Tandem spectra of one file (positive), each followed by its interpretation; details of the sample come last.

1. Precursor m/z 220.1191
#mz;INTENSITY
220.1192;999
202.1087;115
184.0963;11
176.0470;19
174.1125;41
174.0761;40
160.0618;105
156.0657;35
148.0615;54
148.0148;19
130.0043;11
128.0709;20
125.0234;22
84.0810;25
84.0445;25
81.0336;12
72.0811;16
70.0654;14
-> Likely Zeatin, CC(=CCNc1nc[nH]c2ncnc1-2)CO or a close isomer (C10H13N5O, [M+H]+). (p = 0.78). Elutes at 20 s.
Ranked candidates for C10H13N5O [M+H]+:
  Zeatin, CC(=CCNc1nc[nH]c2ncnc1-2)CO 0.49
  [1-(7H-purin-6-yl)pyrrolidin-2-yl]methanol, OCC1CCCN1c1ncnc2nc[nH]c12 0.22
  1-(7H-purin-6-yl)piperidin-4-ol, OC1CCN(c2ncnc3nc[nH]c23)CC1 0.06
  other 0.23
Assigned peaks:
  220.1192 C10H14N5O+ precursor
  202.1087 C10H12N5+ (loss of H2O)
  160.0618 C7H6N5+ (loss of C3H8O)
  148.0615 C6H6N5+ (loss of C4H8O)
  84.0810 C5H10N+
  84.0445 C4H6NO+
  81.0336 C5H5O+
  72.0811 C4H10N+
  70.0654 C4H8N+

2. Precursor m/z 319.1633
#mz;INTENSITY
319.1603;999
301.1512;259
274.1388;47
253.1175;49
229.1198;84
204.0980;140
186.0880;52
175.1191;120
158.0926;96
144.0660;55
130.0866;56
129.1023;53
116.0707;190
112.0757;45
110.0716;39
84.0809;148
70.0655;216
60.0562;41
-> Likely formula C12H22N4O6 ([M+H]+, ion C12H23N4O6+). (p = 0.74). Elutes at 20 s.
Assigned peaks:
  319.1603 C12H23N4O6+ precursor
  301.1512 C12H21N4O5+ (loss of H2O)
  274.1388 C11H20N3O5+ (loss of CH3NO)
  204.0980 C7H14N3O4+
  186.0880 C7H12N3O3+
  175.1191 C6H15N4O2+
  158.0926 C6H12N3O2+
  144.0660 C6H10NO3+
  130.0866 C6H12NO2+
  129.1023 C6H13N2O+
  116.0707 C5H10NO2+
  112.0757 C6H10NO+
  110.0716 C5H8N3+
  84.0809 C5H10N+
  70.0655 C4H8N+

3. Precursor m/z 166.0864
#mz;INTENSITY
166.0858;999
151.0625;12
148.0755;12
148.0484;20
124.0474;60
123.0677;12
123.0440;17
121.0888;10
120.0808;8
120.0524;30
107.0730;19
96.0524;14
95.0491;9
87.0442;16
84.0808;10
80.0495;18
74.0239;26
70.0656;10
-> Ion formula C9H12NO2+; adduct and structure open. (p = 0.98). Elutes at 20 s.
Ranked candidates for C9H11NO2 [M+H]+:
  4-(Dimethylamino)benzoic acid, CN(C)c1ccc(C(=O)O)cc1 0.48
  other 0.52
Assigned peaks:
  166.0858 C9H12NO2+ precursor
  151.0625 C8H9NO2+•
  148.0755 C9H10NO+ (loss of H2O)
  123.0677 C7H9NO+•
  123.0440 C7H7O2+ (loss of C2H5N)
  121.0888 C8H11N+•
  120.0808 C8H10N+ (loss of CH2O2)
  107.0730 C7H9N+•
  95.0491 C6H7O+ (loss of C3H5NO)
  87.0442 C4H7O2+ (loss of C5H5N)
  84.0808 C5H10N+ (loss of C4H2O2)
  80.0495 C5H6N+ (loss of C4H6O2)
  74.0239 C2H4NO2+ (loss of C7H8)
  70.0656 C4H8N+ (loss of C5H4O2)

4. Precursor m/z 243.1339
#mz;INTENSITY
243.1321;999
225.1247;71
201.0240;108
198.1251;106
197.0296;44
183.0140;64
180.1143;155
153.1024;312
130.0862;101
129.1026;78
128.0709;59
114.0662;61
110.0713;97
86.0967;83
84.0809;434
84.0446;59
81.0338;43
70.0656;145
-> Formula candidates: C11H19N2O4+ (67% of fragment height). If right, neutral C11H18N2O4, [M+H]+. Assuming C11H19N2O4+: peaks explained: 153.1024 C8H13N2O+, 130.0862 C6H12NO2+, 129.1026 C6H13N2O+, 128.0709 C6H10NO2+, 86.0967 C5H12N+, 84.0809 C5H10N+, 84.0446 C4H6NO+, 81.0338 C5H5O+, 70.0656 C4H8N+. Elutes at 21 s.

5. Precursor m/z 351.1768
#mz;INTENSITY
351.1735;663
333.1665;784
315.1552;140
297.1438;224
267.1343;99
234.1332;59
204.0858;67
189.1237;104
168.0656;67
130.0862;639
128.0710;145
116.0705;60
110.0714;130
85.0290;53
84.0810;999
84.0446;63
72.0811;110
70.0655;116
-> Neutral losses: H2O to 333.1665, 2 H2O to 315.1552, C6H10O5 to 189.1237. Low-mass fragments fit 130.0862 C6H12NO2+, 128.0710 C6H10NO2+, 116.0705 C5H10NO2+, 110.0714 C5H8N3+, 85.0290 C4H5O2+, 84.0810 C5H10N+, 84.0446 C4H6NO+, 72.0811 C4H10N+, 70.0655 C4H8N+. Commonly read as 84.0810 (lysine or pipecolate immonium), though other structures fit. Formula candidates: C15H23N6O4+ (90% of fragment height); C14H27N2O8+ (87% of fragment height); C15H31N2O3S2+ (76% of fragment height). Elutes at 21 s.

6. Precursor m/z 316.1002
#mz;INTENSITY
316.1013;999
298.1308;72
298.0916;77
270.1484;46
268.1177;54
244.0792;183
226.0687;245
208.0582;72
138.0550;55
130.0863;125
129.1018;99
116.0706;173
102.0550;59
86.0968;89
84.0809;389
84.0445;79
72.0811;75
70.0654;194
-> [M+Na]+ of C11H19NO8, probably N-Acetylmuramic Acid, CC(=O)NC1C(O)OC(CO)C(O)C1OC(C)C(=O)O. Likely class: Organooxygen compounds. (p = 0.70). Elutes at 24 s.
Ranked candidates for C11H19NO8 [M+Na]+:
  N-Acetylmuramic Acid, CC(=O)NC1C(O)OC(CO)C(O)C1OC(C)C(=O)O 0.81
  other 0.19
Assigned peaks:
  316.1013 C11H19NNaO8+ precursor
  244.0792 C8H15NNaO6+ (loss of C3H4O2)
  226.0687 C8H13NNaO5+ (loss of C3H6O3)
  208.0582 C8H11NNaO4+
  138.0550 C7H8NO2+
  130.0863 C6H12NO2+
  116.0706 C5H10NO2+
  102.0550 C4H8NO2+
  86.0968 C5H12N+
  84.0809 C5H10N+
  84.0445 C4H6NO+
  72.0811 C4H10N+
  70.0654 C4H8N+

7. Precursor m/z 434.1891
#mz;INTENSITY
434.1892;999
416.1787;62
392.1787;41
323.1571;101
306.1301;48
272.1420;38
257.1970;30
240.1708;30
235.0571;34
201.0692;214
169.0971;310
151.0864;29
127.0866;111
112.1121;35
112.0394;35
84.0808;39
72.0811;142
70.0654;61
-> Likely formula C17H31N5O4S2 ([M+H]+, ion C17H32N5O4S2+). Likely class: Carboxylic acids and derivatives. (p = 0.87). Elutes at 24 s.
Assigned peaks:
  434.1892 C17H32N5O4S2+ precursor
  416.1787 C17H30N5O3S2+ (loss of H2O)
  392.1787 C15H30N5O3S2+ (loss of C2H2O)
  323.1571 C12H27N4O2S2+
  306.1301 C12H24N3O2S2+
  272.1420 C12H22N3O2S+
  257.1970 C12H25N4O2+
  240.1708 C12H22N3O2+
  169.0971 C8H13N2O2+
  151.0864 C8H11N2O+
  127.0866 C6H11N2O+
  112.1121 C7H14N+
  112.0394 C5H6NO2+
  84.0808 C5H10N+
  72.0811 C4H10N+
  70.0654 C4H8N+

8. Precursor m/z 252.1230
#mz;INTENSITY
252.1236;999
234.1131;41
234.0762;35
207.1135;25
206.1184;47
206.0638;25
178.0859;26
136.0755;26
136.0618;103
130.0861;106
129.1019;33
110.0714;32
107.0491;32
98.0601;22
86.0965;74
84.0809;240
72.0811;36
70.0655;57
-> Best ion formula, uncertain: C13H18NO4+. (p = 0.78). Elutes at 25 s.
Assigned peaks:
  252.1236 C13H18NO4+ precursor
  234.1131 C13H16NO3+ (loss of H2O)
  206.1184 C12H16NO2+ (loss of CH2O2)
  178.0859 C10H12NO2+ (loss of C3H6O2)
  136.0755 C8H10NO+
  130.0861 C6H12NO2+
  107.0491 C7H7O+
  98.0601 C5H8NO+
  86.0965 C5H12N+
  84.0809 C5H10N+
  72.0811 C4H10N+
  70.0655 C4H8N+

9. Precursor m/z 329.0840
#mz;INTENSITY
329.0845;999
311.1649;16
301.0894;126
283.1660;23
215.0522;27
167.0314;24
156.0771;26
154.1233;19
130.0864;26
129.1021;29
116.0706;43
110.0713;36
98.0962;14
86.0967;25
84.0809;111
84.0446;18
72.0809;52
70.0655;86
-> Neutral losses: CO to 301.0894, C6H10O5 to 167.0314. Low-mass fragments fit 156.0771 C6H10N3O2+, 116.0706 C5H10NO2+, 110.0713 C5H8N3+, 98.0962 C6H12N+, 86.0967 C5H12N+, 84.0809 C5H10N+, 84.0446 C4H6NO+, 72.0809 C4H10N+, 70.0655 C4H8N+. Commonly read as 110.0713 (histidine immonium), 86.0967 (leucine or isoleucine immonium), 84.0809 (lysine or pipecolate immonium), though other structures fit. Formula candidates: C10H13N6O7+ (85% of fragment height). Elutes at 26 s.

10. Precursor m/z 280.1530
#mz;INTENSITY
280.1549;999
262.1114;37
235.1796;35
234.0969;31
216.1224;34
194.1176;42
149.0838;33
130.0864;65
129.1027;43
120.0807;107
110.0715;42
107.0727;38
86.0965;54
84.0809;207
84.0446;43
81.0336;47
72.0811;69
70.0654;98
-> Low-mass fragments fit 130.0864 C6H12NO2+, 129.1027 C6H13N2O+, 120.0807 C8H10N+, 110.0715 C5H8N3+, 86.0965 C5H12N+, 84.0809 C5H10N+, 84.0446 C4H6NO+, 81.0336 C5H5O+, 72.0811 C4H10N+, 70.0654 C4H8N+. Commonly read as 120.0807 (phenylalanine immonium), 110.0715 (histidine immonium), 86.0965 (leucine or isoleucine immonium), though other structures fit. Elutes at 26 s.

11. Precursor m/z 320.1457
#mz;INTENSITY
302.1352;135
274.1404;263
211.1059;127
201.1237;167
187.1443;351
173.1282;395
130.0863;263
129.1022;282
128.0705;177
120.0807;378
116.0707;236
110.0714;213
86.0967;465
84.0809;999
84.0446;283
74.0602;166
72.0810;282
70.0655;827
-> Neutral losses: H2O to 302.1352, CH2O2 to 274.1404. Formula candidates: C12H22N3O7+ (100% of fragment height). If right, neutral C12H21N3O7, [M+H]+. Assuming C12H22N3O7+: peaks explained: 302.1352 C12H20N3O6+, 274.1404 C11H20N3O5+, 201.1237 C9H17N2O3+, 187.1443 C9H19N2O2+, 173.1282 C8H17N2O2+, 130.0863 C6H12NO2+, 129.1022 C6H13N2O+, 128.0705 C6H10NO2+, 120.0807 C8H10N+, 116.0707 C5H10NO2+, 110.0714 C5H8N3+, 86.0967 C5H12N+, 84.0809 C5H10N+, 84.0446 C4H6NO+, 74.0602 C3H8NO+, 72.0810 C4H10N+, 70.0655 C4H8N+. Elutes at 27 s.

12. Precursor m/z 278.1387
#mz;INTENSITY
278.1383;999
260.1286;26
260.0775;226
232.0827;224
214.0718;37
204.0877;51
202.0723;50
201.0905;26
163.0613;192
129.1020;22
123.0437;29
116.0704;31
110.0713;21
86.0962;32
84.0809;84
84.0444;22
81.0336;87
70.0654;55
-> Ion formula C15H20NO4+; adduct and structure open. This ion alone may not settle the call. Elutes at 27 s.

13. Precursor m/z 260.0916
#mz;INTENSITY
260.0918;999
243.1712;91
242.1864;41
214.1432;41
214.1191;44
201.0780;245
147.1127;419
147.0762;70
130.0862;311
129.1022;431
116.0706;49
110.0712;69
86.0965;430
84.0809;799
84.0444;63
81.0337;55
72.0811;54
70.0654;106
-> Best ion formula, uncertain: C14H14NO4+. This spectrum alone may not be enough to confirm it. Elutes at 27 s.

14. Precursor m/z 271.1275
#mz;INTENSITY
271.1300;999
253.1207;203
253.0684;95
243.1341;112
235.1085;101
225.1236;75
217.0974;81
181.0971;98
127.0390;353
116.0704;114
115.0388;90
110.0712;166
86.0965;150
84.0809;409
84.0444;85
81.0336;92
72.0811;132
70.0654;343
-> Low-mass fragments fit 127.0390 C6H7O3+, 116.0704 C5H10NO2+, 115.0388 C5H7O3+, 110.0712 C5H8N3+, 86.0965 C5H12N+, 84.0809 C5H10N+, 84.0444 C4H6NO+, 81.0336 C5H5O+, 72.0811 C4H10N+, 70.0654 C4H8N+. Commonly read as 110.0712 (histidine immonium), 86.0965 (leucine or isoleucine immonium), 84.0809 (lysine or pipecolate immonium), though other structures fit. Elutes at 27 s.

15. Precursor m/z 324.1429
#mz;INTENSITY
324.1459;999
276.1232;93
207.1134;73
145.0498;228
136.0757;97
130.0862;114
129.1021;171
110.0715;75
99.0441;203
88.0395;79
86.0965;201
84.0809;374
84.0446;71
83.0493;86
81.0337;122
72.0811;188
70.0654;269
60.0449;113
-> Best ion formula, uncertain: C16H22NO6+. (p = 0.53). Elutes at 28 s.
Assigned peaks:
  324.1459 C16H22NO6+ precursor
  276.1232 C15H18NO4+ (loss of CH4O2)
  145.0498 C6H9O4+
  136.0757 C8H10NO+
  130.0862 C6H12NO2+
  99.0441 C5H7O2+
  88.0395 C3H6NO2+
  86.0965 C5H12N+
  84.0809 C5H10N+
  84.0446 C4H6NO+
  83.0493 C5H7O+
  81.0337 C5H5O+
  72.0811 C4H10N+
  70.0654 C4H8N+
  60.0449 C2H6NO+

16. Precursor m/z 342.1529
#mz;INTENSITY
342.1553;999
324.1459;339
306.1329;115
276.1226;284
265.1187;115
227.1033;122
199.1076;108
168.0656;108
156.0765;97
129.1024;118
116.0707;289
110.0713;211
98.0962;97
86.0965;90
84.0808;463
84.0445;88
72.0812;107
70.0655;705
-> Neutral losses: 2 H2O to 306.1329. Low-mass fragments fit 168.0656 C8H10NO3+, 156.0765 C6H10N3O2+, 129.1024 C6H13N2O+, 116.0707 C5H10NO2+, 110.0713 C5H8N3+, 98.0962 C6H12N+, 86.0965 C5H12N+, 84.0808 C5H10N+, 84.0445 C4H6NO+, 72.0812 C4H10N+, 70.0655 C4H8N+. Commonly read as 110.0713 (histidine immonium), 84.0808 (lysine or pipecolate immonium), 70.0655 (proline immonium), though other structures fit. Elutes at 28 s.

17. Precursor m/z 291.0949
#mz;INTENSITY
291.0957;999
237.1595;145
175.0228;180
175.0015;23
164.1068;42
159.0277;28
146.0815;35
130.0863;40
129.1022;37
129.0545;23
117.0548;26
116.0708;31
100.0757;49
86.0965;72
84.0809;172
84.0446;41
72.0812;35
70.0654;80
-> Best ion formula, uncertain: C12H16N2NaO5+. This ion alone may not settle the call. (p = 0.79). Elutes at 29 s.
Assigned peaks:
  291.0957 C12H16N2NaO5+ precursor
  164.1068 C10H14NO+
  146.0815 C6H12NO3+
  130.0863 C6H12NO2+
  129.1022 C6H13N2O+
  129.0545 C6H9O3+
  117.0548 C5H9O3+
  116.0708 C5H10NO2+
  100.0757 C5H10NO+
  86.0965 C5H12N+
  84.0809 C5H10N+
  84.0446 C4H6NO+
  72.0812 C4H10N+
  70.0654 C4H8N+

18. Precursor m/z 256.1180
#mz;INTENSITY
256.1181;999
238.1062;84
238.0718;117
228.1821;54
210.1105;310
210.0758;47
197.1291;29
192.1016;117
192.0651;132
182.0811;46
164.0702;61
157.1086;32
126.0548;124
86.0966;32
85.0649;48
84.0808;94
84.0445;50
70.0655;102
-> Ion formula C12H18NO5+; adduct and structure open. This ion alone may not settle the call. (p = 0.96). Elutes at 29 s.
Assigned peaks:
  256.1181 C12H18NO5+ precursor
  210.0758 C10H12NO4+ (loss of C2H6O)
  192.1016 C11H14NO2+ (loss of CH2O2 + H2O)
  192.0651 C10H10NO3+ (loss of C2H8O2)
  182.0811 C9H12NO3+ (loss of C3H6O2)
  164.0702 C9H10NO2+ (loss of C3H8O3)
  126.0548 C6H8NO2+
  86.0966 C5H12N+
  85.0649 C5H9O+
  84.0808 C5H10N+
  84.0445 C4H6NO+
  70.0655 C4H8N+

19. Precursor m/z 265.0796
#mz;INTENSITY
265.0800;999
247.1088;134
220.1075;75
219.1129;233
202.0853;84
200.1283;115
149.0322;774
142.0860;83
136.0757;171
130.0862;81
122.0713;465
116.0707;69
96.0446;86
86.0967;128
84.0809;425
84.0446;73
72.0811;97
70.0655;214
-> [M+Na]+ of C10H14N2O5; best candidate, uncertain: Thymidine, Cc1cn(C2CC(O)C(CO)O2)c(=O)[nH]c1=O. Likely class: Pyrimidine nucleosides. A better scan would help confirm this. (p = 0.63). Elutes at 29 s.
Ranked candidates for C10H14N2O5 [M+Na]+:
  Thymidine, Cc1cn(C2CC(O)C(CO)O2)c(=O)[nH]c1=O 0.63
  Cc1cn(C2OCC(O)C2CO)c(=O)nc1O 0.04
  other 0.33
Assigned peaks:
  265.0800 C10H14N2NaO5+ precursor
  149.0322 C5H6N2NaO2+
  142.0860 C7H12NO2+
  136.0757 C8H10NO+
  130.0862 C6H12NO2+
  116.0707 C5H10NO2+
  96.0446 C5H6NO+
  86.0967 C5H12N+
  84.0809 C5H10N+
  84.0446 C4H6NO+
  72.0811 C4H10N+
  70.0655 C4H8N+

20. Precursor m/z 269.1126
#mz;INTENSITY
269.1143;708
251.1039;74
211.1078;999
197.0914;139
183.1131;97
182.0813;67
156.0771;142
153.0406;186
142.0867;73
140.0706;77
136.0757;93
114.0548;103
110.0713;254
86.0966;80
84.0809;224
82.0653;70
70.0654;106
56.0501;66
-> Formula candidates: C12H17N2O5+ (74% of fragment height). If right, neutral C12H16N2O5, [M+H]+. Assuming C12H17N2O5+: assigned ions: 211.1078 C10H15N2O3+, 197.0914 C9H13N2O3+, 183.1131 C9H15N2O2+, 182.0813 C9H12NO3+, 142.0867 C7H12NO2+, 140.0706 C7H10NO2+, 136.0757 C8H10NO+, 114.0548 C5H8NO2+, 86.0966 C5H12N+, 84.0809 C5H10N+, 82.0653 C5H8N+, 70.0654 C4H8N+, 56.0501 C3H6N+. Elutes at 30 s.

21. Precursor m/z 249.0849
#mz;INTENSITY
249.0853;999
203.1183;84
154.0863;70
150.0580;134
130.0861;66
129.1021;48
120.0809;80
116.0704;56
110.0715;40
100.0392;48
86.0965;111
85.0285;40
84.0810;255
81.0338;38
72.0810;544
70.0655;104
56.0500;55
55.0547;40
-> Tentatively Cyclo(Pro-Glu), O=C(O)CCC1NC(=O)C2CCCN2C1=O or a related isomer (C10H14N2O4, [M+Na]+). Likely class: Carboxylic acids and derivatives. This ion alone may not settle the call. (p = 0.60). Elutes at 30 s.
Assigned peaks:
  249.0853 C10H14N2NaO4+ precursor
  154.0863 C8H12NO2+ (loss of C2H2NNaO2)
  130.0861 C6H12NO2+
  129.1021 C6H13N2O+
  120.0809 C8H10N+
  116.0704 C5H10NO2+
  100.0392 C4H6NO2+
  86.0965 C5H12N+
  85.0285 C4H5O2+
  84.0810 C5H10N+
  81.0338 C5H5O+
  72.0810 C4H10N+
  70.0655 C4H8N+
  56.0500 C3H6N+
  55.0547 C4H7+

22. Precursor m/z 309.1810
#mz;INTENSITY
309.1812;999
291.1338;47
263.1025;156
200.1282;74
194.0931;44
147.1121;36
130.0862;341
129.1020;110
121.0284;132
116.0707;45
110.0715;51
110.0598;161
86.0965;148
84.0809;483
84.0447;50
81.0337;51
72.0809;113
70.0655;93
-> Best ion formula, uncertain: C16H25N2O4+. (p = 0.52). Elutes at 31 s.
Assigned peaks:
  309.1812 C16H25N2O4+ precursor
  200.1282 C10H18NO3+
  147.1121 C6H15N2O2+
  130.0862 C6H12NO2+
  129.1020 C6H13N2O+
  121.0284 C7H5O2+
  116.0707 C5H10NO2+
  110.0598 C6H8NO+
  86.0965 C5H12N+
  84.0809 C5H10N+
  84.0447 C4H6NO+
  81.0337 C5H5O+
  72.0809 C4H10N+
  70.0655 C4H8N+

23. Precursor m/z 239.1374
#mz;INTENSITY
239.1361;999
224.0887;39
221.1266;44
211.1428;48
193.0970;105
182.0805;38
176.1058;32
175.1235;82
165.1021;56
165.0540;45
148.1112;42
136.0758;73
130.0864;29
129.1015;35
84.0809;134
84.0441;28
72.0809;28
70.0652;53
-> Neutral losses: H2O to 221.1266, CO to 211.1428. Low-mass fragments fit 165.1021 C9H13N2O+, 136.0758 C8H10NO+, 130.0864 C6H12NO2+, 84.0809 C5H10N+, 84.0441 C4H6NO+, 72.0809 C4H10N+, 70.0652 C4H8N+. Commonly read as 136.0758 (tyrosine immonium), 84.0809 (lysine or pipecolate immonium), 84.0441 (glutamate or glutamine fragment), though other structures fit. Elutes at 31 s.

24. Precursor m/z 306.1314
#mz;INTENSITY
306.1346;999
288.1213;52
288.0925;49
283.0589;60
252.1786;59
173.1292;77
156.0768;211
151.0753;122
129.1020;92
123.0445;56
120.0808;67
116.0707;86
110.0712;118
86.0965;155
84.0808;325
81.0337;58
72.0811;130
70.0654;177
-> Neutral losses: H2O to 288.1213. Low-mass fragments fit 156.0768 C6H10N3O2+, 129.1020 C6H13N2O+, 123.0445 C7H7O2+, 120.0808 C8H10N+, 116.0707 C5H10NO2+, 110.0712 C5H8N3+, 86.0965 C5H12N+, 84.0808 C5H10N+, 81.0337 C5H5O+, 72.0811 C4H10N+, 70.0654 C4H8N+. Commonly read as 120.0808 (phenylalanine immonium), 110.0712 (histidine immonium), 86.0965 (leucine or isoleucine immonium), though other structures fit. Formula candidates: C12H16N7O3+ (84% of fragment height). Elutes at 31 s.

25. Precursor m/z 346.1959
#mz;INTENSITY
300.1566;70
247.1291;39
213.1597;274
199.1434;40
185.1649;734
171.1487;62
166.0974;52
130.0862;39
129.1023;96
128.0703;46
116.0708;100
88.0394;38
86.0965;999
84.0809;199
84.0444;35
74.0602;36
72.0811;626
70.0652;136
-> Tentatively Val-Val-Glu, CC(C)C(N)C(=O)NC(C(=O)NC(CCC(=O)O)C(=O)O)C(C)C or a related isomer (C15H27N3O6, [M+H]+). (p = 0.50). Elutes at 32 s.
Ranked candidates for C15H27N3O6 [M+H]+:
  Val-Val-Glu, CC(C)C(N)C(=O)NC(C(=O)NC(CCC(=O)O)C(=O)O)C(C)C 0.42
  Val-Glu-Val, CC(C)C(N)C(=O)NC(CCC(=O)O)C(=O)NC(C(=O)O)C(C)C 0.03
  other 0.55
Assigned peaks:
  213.1597 C11H21N2O2+
  199.1434 C10H19N2O2+
  185.1649 C10H21N2O+
  171.1487 C9H19N2O+
  166.0974 C8H12N3O+
  129.1023 C6H13N2O+
  128.0703 C6H10NO2+
  116.0708 C5H10NO2+
  86.0965 C5H12N+
  84.0809 C5H10N+
  72.0811 C4H10N+
  70.0652 C4H8N+

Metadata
Organism or sample type: Homo sapiens
Mass spectrometer: Q Exactive
Study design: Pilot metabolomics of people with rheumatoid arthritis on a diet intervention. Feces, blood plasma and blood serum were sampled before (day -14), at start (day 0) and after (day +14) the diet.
This injection: clinical group: rheumatoid arthritis; material: feces; treatment: Rox diet; time: 14 days before diet
Title: Pilot Data - Human Rheumatoid arthritis
